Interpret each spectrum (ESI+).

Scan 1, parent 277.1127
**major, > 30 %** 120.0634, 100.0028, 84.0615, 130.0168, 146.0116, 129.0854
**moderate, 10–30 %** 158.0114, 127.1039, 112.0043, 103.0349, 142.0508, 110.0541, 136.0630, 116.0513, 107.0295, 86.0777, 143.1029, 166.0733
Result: Small ions: 100.0028 C3H2NO3+. Eluted at 120 s.

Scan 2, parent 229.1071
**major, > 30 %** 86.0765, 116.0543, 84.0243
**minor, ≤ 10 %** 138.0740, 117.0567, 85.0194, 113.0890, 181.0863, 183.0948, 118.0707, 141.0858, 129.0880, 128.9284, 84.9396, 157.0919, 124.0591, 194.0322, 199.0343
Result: Best ion formula, uncertain: C11H17O5+. May be an in-source fragment. Some main peaks are unassigned, so the spectrum may be mixed. Eluted at 121 s.

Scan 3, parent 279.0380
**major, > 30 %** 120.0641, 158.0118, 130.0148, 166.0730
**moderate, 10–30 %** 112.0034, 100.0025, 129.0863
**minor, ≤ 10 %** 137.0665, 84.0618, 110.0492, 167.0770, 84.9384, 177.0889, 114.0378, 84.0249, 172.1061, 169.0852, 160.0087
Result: Small ions: 112.0034 C4H2NO3+, 100.0025 C3H2NO3+. Eluted at 125 s.

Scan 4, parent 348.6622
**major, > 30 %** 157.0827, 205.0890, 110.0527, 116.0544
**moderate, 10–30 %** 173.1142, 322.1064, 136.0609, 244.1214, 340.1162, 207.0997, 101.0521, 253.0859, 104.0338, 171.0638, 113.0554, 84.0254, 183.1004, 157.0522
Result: Small ions: 104.0338 C3H6NO3+. Eluted at 126 s.

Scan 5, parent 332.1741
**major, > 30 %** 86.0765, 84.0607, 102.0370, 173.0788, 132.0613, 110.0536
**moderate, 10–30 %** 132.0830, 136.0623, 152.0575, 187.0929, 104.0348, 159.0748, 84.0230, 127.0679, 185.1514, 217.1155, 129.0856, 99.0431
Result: Small ions: 104.0348 C3H6NO3+. Eluted at 129 s.

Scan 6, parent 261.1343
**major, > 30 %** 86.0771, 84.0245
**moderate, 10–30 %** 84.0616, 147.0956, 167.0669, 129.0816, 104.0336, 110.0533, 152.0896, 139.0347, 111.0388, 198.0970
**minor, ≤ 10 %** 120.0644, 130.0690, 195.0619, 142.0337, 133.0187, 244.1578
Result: No annotation. Eluted at 130 s.

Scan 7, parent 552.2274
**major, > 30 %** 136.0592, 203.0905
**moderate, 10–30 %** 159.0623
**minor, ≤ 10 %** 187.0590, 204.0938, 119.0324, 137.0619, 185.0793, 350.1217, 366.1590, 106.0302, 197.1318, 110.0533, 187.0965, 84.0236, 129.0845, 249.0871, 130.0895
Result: Best ion formula, uncertain: C24H34N5O10+. A better scan would help confirm this. (p = 0.64). Eluted at 130 s.
Peak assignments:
- 203.0905: C9H15O5+

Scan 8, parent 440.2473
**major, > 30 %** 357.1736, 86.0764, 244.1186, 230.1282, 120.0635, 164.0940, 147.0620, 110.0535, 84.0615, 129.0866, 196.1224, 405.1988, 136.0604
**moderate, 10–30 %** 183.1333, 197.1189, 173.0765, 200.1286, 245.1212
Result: Unassigned. Eluted at 153 s.

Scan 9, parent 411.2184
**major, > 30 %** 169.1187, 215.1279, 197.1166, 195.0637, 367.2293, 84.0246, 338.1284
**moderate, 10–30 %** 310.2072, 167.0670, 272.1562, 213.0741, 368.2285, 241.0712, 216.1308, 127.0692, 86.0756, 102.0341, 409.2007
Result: Likely formula C23H27FN4O2 ([M+H]+, ion C23H28FN4O2+). A better scan would help confirm this. (p = 0.82). Eluted at 177 s.
Peak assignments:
- 367.2293: C22H28FN4+ (CO2 lost)
- 338.1284: C19H17FN3O2+ (C4H11N lost)
- 272.1562: C16H19FN3+
- 241.0712: C12H9N4O2+
- 215.1279: C12H15N4+
- 197.1166: C9H15N3O2+•
- 84.0246: C4H3FN+
Chance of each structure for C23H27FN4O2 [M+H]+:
- Famitinib, CCN(CC)CCN1CCc2[nH]c(C=C3C(=O)Nc4ccc(F)cc43)c(C)c2C1=O: 37%
- something else: 63%

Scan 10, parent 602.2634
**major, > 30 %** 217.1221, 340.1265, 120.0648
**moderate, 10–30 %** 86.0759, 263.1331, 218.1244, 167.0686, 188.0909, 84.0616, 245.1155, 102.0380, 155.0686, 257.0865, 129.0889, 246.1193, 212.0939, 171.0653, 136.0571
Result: Likely formula C29H39N5O7S ([M+H]+, ion C29H40N5O7S+). A better scan would help confirm this. (p = 0.90). Eluted at 191 s.
Peak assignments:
- 263.1331: C13H19N4S+
- 246.1193: C8H16N5O4+
- 245.1155: C13H15N3O2+•
- 217.1221: C14H17O2+
- 188.0909: C8H14NO4+
- 171.0653: C8H11O4+
- 167.0686: C7H9N3O2+•
- 155.0686: C6H9N3O2+•
- 120.0648: C4H10NO3+
- 102.0380: C4H8NS+
Chance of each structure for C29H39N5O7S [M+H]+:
- CSCCC(NC(=O)C1CCC(=O)N1)C(=O)N1CCCC1C(=O)NC(Cc1ccccc1)C(=O)N1CCCC1C(=O)O (in silico): 18%
- something else: 82%

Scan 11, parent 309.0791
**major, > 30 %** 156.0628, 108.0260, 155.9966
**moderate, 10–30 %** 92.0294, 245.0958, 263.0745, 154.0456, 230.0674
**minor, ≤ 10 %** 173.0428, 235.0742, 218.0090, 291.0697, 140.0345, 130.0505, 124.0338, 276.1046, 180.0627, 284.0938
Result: Mass differences fit CH2O2 to 263.0745. Small ions: 140.0345 C6H6NO3+. Eluted at 210 s.

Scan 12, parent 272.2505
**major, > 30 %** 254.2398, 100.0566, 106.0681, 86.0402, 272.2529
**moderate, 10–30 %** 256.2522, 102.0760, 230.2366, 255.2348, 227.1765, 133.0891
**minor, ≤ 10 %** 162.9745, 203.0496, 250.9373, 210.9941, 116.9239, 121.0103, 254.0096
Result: Mass differences fit H2O to 254.2398. Eluted at 263 s.

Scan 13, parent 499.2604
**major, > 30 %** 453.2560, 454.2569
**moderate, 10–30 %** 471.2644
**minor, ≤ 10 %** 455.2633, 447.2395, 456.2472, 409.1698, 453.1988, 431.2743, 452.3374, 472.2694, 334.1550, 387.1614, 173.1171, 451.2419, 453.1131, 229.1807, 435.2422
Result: Ranked ion formulas (unconfirmed): C28H36FN2O5+, score 0.20. Mass differences fit CO to 471.2644, CH2O2 to 453.2560. Eluted at 288 s.

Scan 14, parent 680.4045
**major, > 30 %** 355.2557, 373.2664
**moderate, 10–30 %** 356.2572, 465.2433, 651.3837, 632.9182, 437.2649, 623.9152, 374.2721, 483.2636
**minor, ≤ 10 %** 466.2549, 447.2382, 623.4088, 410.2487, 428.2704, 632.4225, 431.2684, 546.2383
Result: Best ion formula, uncertain: C36H58NO11+. A better scan would help confirm this. Some main peaks are unassigned, so the spectrum may be mixed. Eluted at 288 s.

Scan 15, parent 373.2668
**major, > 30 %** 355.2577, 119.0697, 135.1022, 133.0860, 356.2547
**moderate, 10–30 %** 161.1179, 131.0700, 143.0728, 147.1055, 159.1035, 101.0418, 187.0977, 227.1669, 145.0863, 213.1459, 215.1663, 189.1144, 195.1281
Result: Small ions: 161.1179 C8H17O3+, 145.0863 C7H13O3+, 135.1022 C6H15O3+, 119.0697 C5H11O3+. Eluted at 329 s.

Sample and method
Mass spectrometer: maXis
Study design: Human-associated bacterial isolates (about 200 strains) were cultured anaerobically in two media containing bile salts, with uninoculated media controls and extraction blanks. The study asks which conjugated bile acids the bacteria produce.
Sample metadata: method: polar C18 reverse phase, positive ESI, maXis Q-ToF; medium: reinforced clostridial medium with bile salts; extract: methanol; time: 72 h anaerobic incubation; strain: Propionibacterium acnes HL025PA1; run type: medium control
Data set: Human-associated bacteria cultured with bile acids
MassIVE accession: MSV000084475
